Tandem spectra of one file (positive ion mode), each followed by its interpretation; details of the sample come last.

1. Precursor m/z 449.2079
70.065 342 C4H8N+
86.096 902 C5H12N+
116.072 95
120.080 886 C8H10N+
129.101 117 C6H13N2O+
130.064 336 C9H8N+
141.066 102 C6H9N2O2+
150.057 150 C5H12NO2S+
159.076 910 C6H11N2O3+
160.081 109
165.138 126 C10H17N2+
175.086 201 C10H11N2O+
187.071 315 C7H11N2O4+
187.108 999 C8H15N2O3+
188.110 112
207.111 135 C11H15N2O2+
217.097 169 C12H13N2O2+
217.119 251 C12H15N3O+•
231.112 104 C13H15N2O2+
234.123 364 C12H16N3O2+
235.125 117
263.144 125 C14H21N3S+•
What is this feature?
Likely formula C18H32N4O7S ([M+H]+, ion C18H33N4O7S+). This scan alone may not settle the call. (p = 0.79). tR 2.5 min.

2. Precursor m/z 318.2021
72.080 306 C4H10N+
86.096 999 C5H12N+
87.055 58 C3H7N2O+
87.098 49
110.071 49 C5H8N3+
116.070 74 C5H10NO2+
120.080 62 C8H10N+
128.108 76
129.101 42 C6H13N2O+
132.081 125 C9H10N+
143.116 149
159.090 355 C10H11N2+
160.096 44
170.060 193 C11H8NO+
173.127 758 C8H17N2O2+
174.130 74
185.165 440 C10H21N2O+
187.073 63
201.124 77
215.139 110 C10H19N2O3+
216.141 45
219.135 115 C12H17N3O+•
Annotation?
Likely formula C14H27N3O5 ([M+H]+, ion C14H28N3O5+). (p = 0.84). tR 0.6 min.
Chance of each structure for C14H27N3O5 [M+H]+: Val-Leu-Ser, CC(C)CC(NC(=O)C(N)C(C)C)C(=O)NC(CO)C(=O)O (0.07) | Leu-Ser-Val, CC(C)CC(N)C(=O)NC(CO)C(=O)NC(C(=O)O)C(C)C (0.04) | Ser-Leu-Val, CC(C)CC(NC(=O)C(N)CO)C(=O)NC(C(=O)O)C(C)C (0.04) | Val-Ile-Ser, CCC(C)C(NC(=O)C(N)C(C)C)C(=O)NC(CO)C(=O)O (0.03) | other (0.82)

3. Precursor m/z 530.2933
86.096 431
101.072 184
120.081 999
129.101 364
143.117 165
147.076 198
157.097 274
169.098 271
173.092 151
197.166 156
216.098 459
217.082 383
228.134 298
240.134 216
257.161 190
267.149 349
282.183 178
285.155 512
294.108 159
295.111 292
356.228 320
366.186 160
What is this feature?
Fragments with one fitting formula: 147.076 C5H11N2O3+, 120.081 C8H10N+, 86.096 C5H12N+. Candidate ion formulas, none certain: C22H40N7O8+ (score 0.10, explains 91%). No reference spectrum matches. tR 2.7 min.

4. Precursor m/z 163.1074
84.960 71
85.028 431 C4H5O2+ (C2H10N2O lost)
102.091 999 C5H12NO+ (CH3NO2 lost)
103.038 740 C4H7O3+ (C2H8N2 lost)
103.092 76
104.042 66
Best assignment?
Likely formula C6H14N2O3 ([M+H]+, ion C6H15N2O3+). (p = 0.72). tR 0.2 min.

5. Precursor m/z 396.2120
86.097 144
136.076 999 C8H10NO+
137.080 42
249.160 123 C14H21N2O2+
341.147 41
Annotation?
Tentatively Tyr-Leu-Thr, CC(C)CC(NC(=O)C(N)Cc1ccc(O)cc1)C(=O)NC(C(=O)O)C(C)O or a related isomer (C19H29N3O6, [M+H]+). (p = 0.52). tR 1.7 min.

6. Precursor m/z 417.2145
70.066 252 C4H8N+
72.082 112
84.038 90
86.096 170 C5H12N+
110.072 156
116.070 451 C5H10NO2+
120.080 175 C8H10N+
136.074 72
159.112 344 C7H15N2O2+
161.093 79
171.073 109
173.091 999 C7H13N2O3+
173.127 177 C8H17N2O2+
174.094 116
175.118 98 C6H15N4O2+
178.133 94 C10H16N3+
183.112 190 C9H15N2O2+
185.093 109
201.122 233 C9H17N2O3+
215.138 117 C10H19N2O3+
217.133 457 C13H17N2O+
282.188 95
Annotation?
Ion formula probably C21H29N4O5+. (p = 0.56). tR 2.6 min.
Chance of each structure for C21H28N4O5 [M+H]+: O=C(O)CNC(=O)C1CCCN1C(=O)C(Cc1ccccc1)NC(=O)C1CCCN1 (0.12) | O=C(NC(Cc1ccccc1)C(=O)NCC(=O)N1CCCC1C(=O)O)C1CCCN1 (in silico) (0.09) | NC(Cc1ccccc1)C(=O)N1CCCC1C(=O)NCC(=O)N1CCCC1C(=O)O (0.04) | other (0.75)

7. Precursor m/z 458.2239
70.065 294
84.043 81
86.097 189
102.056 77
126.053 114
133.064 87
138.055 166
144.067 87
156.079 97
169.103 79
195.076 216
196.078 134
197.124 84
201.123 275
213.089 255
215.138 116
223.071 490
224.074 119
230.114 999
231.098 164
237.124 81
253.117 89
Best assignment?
Fragments with one fitting formula: 138.055 C7H8NO2+, 86.097 C5H12N+, 70.065 C4H8N+. Formula: undetermined. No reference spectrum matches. tR 1.0 min.

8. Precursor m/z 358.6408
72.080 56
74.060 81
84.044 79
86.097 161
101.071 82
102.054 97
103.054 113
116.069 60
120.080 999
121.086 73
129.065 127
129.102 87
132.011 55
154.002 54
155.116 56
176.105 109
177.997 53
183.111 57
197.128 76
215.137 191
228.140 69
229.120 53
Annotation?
Fragments with one fitting formula: 129.102 C6H13N2O+, 129.065 C5H9N2O2+, 121.086 C5H13O3+, 120.080 C8H10N+, 103.054 C8H7+, 102.054 C4H8NO2+, 101.071 C4H9N2O+, 86.097 C5H12N+, 84.044 C4H6NO+, 74.060 C3H8NO+, 72.080 C4H10N+. Formula: undetermined. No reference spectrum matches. tR 2.5 min.

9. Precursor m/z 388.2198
84.044 636 C4H6NO+
86.096 222 C5H12N+
90.054 118 C3H8NO2+
101.070 213 C4H9N2O+
102.054 155 C4H8NO2+
129.067 387
129.102 999 C6H13N2O+
132.102 212 C6H14NO2+
143.117 609 C7H15N2O+
157.096 453 C7H13N2O2+
167.080 175 C8H11N2O2+
195.076 219 C9H11N2O3+
197.128 370 C10H17N2O2+
200.103 380 C8H14N3O3+
201.087 384 C8H13N2O4+
203.065 126 C7H11N2O5+
212.104 458
214.119 356 C9H16N3O3+
218.110 123
240.098 216 C12H16O5+•
242.151 171
243.131 211 C9H17N5O3+•
Which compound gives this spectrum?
Ion formula probably C16H30N5O6+. This scan alone may not settle the call. (p = 0.65). tR 0.9 min.

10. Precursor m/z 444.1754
91.055 42 C7H7+
119.048 69 C8H7O+
120.081 494 C8H10N+
130.049 116 C5H8NO3+
136.075 999 C8H10NO+
137.079 95
147.076 124 C5H11N2O3+
166.086 117 C9H12NO2+
175.085 43
200.069 77 C12H10NO2+
207.112 52 C11H15N2O2+
233.092 112 C12H13N2O3+
235.106 94 C12H15N2O3+
251.102 102 C12H15N2O4+
267.147 43
281.113 77 C13H17N2O5+
350.170 40
Which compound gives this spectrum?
[M+H]+ of C22H25N3O7; probably Tyr-Asp-Phe, NC(Cc1ccc(O)cc1)C(=O)NC(CC(=O)O)C(=O)NC(Cc1ccccc1)C(=O)O or a near isomer. (p = 0.71). tR 2.8 min.
Chance of each structure for C22H25N3O7 [M+H]+: Tyr-Asp-Phe, NC(Cc1ccc(O)cc1)C(=O)NC(CC(=O)O)C(=O)NC(Cc1ccccc1)C(=O)O (0.71) | other (0.29)

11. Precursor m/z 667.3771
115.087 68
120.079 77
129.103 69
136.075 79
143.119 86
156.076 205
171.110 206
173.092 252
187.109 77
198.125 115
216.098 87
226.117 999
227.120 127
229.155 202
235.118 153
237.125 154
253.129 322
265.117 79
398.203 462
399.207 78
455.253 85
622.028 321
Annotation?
Fragments with one fitting formula: 156.076 C6H10N3O2+. Formula: undetermined. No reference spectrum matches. tR 2.7 min.

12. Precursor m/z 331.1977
72.081 524 C4H10N+
84.081 81 C5H10N+
86.097 65 C5H12N+
102.056 47
105.032 54
116.070 204 C5H10NO2+
120.082 51
129.102 999 C6H13N2O+
130.051 53
130.101 55
149.058 78
155.082 56 C7H11N2O2+
157.061 78
157.096 653 C7H13N2O2+
159.091 107 C10H11N2+
167.084 52
173.092 262 C7H13N2O3+
174.094 46
175.108 191 C7H15N2O3+
201.085 97
201.126 45
232.129 80 C9H18N3O4+ (C5H9NO lost)
What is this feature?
Ion formula probably C14H27N4O5+. The call may need more than this one scan. (p = 0.70). tR 0.7 min.

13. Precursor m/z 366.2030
72.081 141 C4H10N+
110.070 44 C5H8N3+
120.080 999 C8H10N+
121.084 174
155.082 59 C7H11N2O2+
176.108 55
219.148 76 C13H19N2O+
249.127 91
267.136 77
Best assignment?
Tentatively Thr-Phe-Val, CC(C)C(NC(=O)C(Cc1ccccc1)NC(=O)C(N)C(C)O)C(=O)O or a related isomer (C18H27N3O5, [M+H]+). (p = 0.52). tR 1.7 min.

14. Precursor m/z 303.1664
74.023 64 C2H4NO2+
86.096 999 C5H12N+
87.099 68
120.083 47
129.103 46
138.089 45
143.118 94 C7H15N2O+
155.119 212
157.133 84 C8H17N2O+
183.114 74
184.098 133
189.124 82 C8H17N2O3+
201.122 974 C9H17N2O3+
202.126 118
What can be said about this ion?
Ion formula probably C12H23N4O5+. The call may need more than this one scan. (p = 0.74). tR 0.6 min.
Chance of each structure for C12H22N4O5 [M+H]+: Gly-Val-Gln, CC(C)C(NC(=O)CN)C(=O)NC(CCC(N)=O)C(=O)O (0.21) | Val-Gly-Gln, CC(C)C(N)C(=O)NCC(=O)NC(CCC(N)=O)C(=O)O (0.03) | other (0.76)

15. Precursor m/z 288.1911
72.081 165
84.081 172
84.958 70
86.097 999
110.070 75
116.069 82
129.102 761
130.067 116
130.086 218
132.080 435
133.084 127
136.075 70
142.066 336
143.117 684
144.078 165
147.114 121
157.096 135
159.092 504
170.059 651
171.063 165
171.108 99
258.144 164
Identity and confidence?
Fragments with one fitting formula: 136.075 C8H10NO+, 130.086 C6H12NO2+, 129.102 C6H13N2O+, 86.097 C5H12N+, 84.081 C5H10N+, 72.081 C4H10N+. Candidate ion formulas, none certain: C13H26N3O4+ (score 0.20, explains 71%). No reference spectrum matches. tR 2.4 min.

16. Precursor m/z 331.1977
72.081 378 C4H10N+
84.043 98
87.055 96 C3H7N2O+
118.086 112 C5H12NO2+
127.086 376 C6H11N2O+
129.102 645 C6H13N2O+
130.103 79
141.101 214 C7H13N2O+
149.060 130 C9H9O2+
152.070 999 C8H10NO2+
153.072 157
155.080 114 C7H11N2O2+
169.097 472 C8H13N2O2+
170.101 81
173.091 674 C7H13N2O3+
174.097 82
186.122 247 C8H16N3O2+
197.092 183 C9H13N2O3+
198.075 896 C9H12NO4+
214.119 124 C9H16N3O3+
215.102 602 C9H15N2O4+
232.128 277 C9H18N3O4+ (C5H9NO lost)
What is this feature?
Tentatively Val-Asn-Val, CC(C)C(N)C(=O)NC(CC(N)=O)C(=O)NC(C(=O)O)C(C)C or a related isomer (C14H26N4O5, [M+H]+). Class: Polypeptides. (p = 0.51). tR 1.1 min.
Chance of each structure for C14H26N4O5 [M+H]+: Val-Asn-Val, CC(C)C(N)C(=O)NC(CC(N)=O)C(=O)NC(C(=O)O)C(C)C (0.27) | other (0.73)

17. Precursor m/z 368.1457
92.057 55
110.071 57 C5H8N3+
112.039 84 C5H6NO2+
115.051 220
120.081 999 C8H10N+
121.083 105
130.049 87 C5H8NO3+
131.080 170
132.101 188 C6H14NO2+
144.080 53 C10H10N+
157.060 626 C6H9N2O3+
166.087 406
167.090 76
172.078 166
175.071 370 C6H11N2O4+
189.105 79
200.071 170 C12H10NO2+
203.066 195 C7H11N2O5+
235.109 144 C15H13N3+•
281.112 98 C13H17N2O5+ (C3H5NO2 lost)
Identity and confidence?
[M+H]+ of C16H21N3O7; probably Ser-Asp-Phe, NC(CO)C(=O)NC(CC(=O)O)C(=O)NC(Cc1ccccc1)C(=O)O or a near isomer. (p = 0.71). tR 1.1 min.
Chance of each structure for C16H21N3O7 [M+H]+: Ser-Asp-Phe, NC(CO)C(=O)NC(CC(=O)O)C(=O)NC(Cc1ccccc1)C(=O)O (0.71) | other (0.29)

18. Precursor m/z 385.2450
70.065 133 C4H8N+
72.081 58 C4H10N+
129.102 510 C6H13N2O+
130.104 48
136.075 56 C8H10NO+
157.096 153 C7H13N2O2+
171.149 178 C9H19N2O+
187.107 999 C8H15N2O3+
188.109 88
209.131 62 C16H17+
214.116 118
What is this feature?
Ion formula probably C18H33N4O5+. (p = 0.54). tR 0.8 min.
Chance of each structure for C18H32N4O5 [M+H]+: CC(NC(=O)C1CCCN1C(=O)C(NC(=O)C(N)C(C)C)C(C)C)C(=O)O (in silico) (0.11) | other (0.89)

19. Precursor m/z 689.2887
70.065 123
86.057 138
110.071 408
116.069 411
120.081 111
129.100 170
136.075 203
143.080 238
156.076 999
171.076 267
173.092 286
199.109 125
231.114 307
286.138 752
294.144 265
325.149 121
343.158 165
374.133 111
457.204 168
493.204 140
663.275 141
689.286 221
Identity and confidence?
Fragments with one fitting formula: 156.076 C6H10N3O2+, 120.081 C8H10N+, 110.071 C5H8N3+, 70.065 C4H8N+. Formula: undetermined. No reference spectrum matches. tR 2.8 min.

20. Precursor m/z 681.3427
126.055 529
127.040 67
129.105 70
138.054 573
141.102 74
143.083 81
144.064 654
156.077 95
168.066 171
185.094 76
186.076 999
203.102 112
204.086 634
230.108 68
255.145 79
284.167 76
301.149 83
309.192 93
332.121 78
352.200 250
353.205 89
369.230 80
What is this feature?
Fragments with one fitting formula: 168.066 C8H10NO3+, 144.064 C6H10NO3+, 141.102 C7H13N2O+, 126.055 C6H8NO2+. Formula: undetermined. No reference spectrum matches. tR 2.6 min.

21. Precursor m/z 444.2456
72.082 78
86.060 190 C4H8NO+
143.117 162 C7H15N2O+
157.097 98 C7H13N2O2+
161.092 55 C6H13N2O3+
169.132 40
171.111 46
186.087 88 C7H12N3O3+
189.087 999 C7H13N2O4+
190.089 94
243.105 42
328.201 41
Annotation?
Likely formula C19H33N5O7 ([M+H]+, ion C19H34N5O7+). (p = 0.77). tR 1.0 min.
Chance of each structure for C19H33N5O7 [M+H]+: CC(C)C(N)C(=O)NCC(=O)NC(C(=O)N1CC(O)CC1C(=O)NCC(=O)O)C(C)C (0.13) | other (0.87)

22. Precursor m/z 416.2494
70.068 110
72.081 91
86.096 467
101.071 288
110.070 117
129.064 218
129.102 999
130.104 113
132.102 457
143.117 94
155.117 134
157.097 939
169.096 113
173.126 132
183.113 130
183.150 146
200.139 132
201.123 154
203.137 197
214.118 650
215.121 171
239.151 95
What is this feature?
Fragments with one fitting formula: 157.097 C7H13N2O2+, 132.102 C6H14NO2+, 129.102 C6H13N2O+, 110.070 C5H8N3+, 101.071 C4H9N2O+, 86.096 C5H12N+, 72.081 C4H10N+. Candidate ion formulas, none certain: C18H34N5O6+ (score 0.15, explains 85%). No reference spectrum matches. tR 2.7 min.

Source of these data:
Organism: Acinonyx jubatus
Mass spectrometer: maXis
Treatment: pre-transition diet
Health: healthy
Material: feces
Title: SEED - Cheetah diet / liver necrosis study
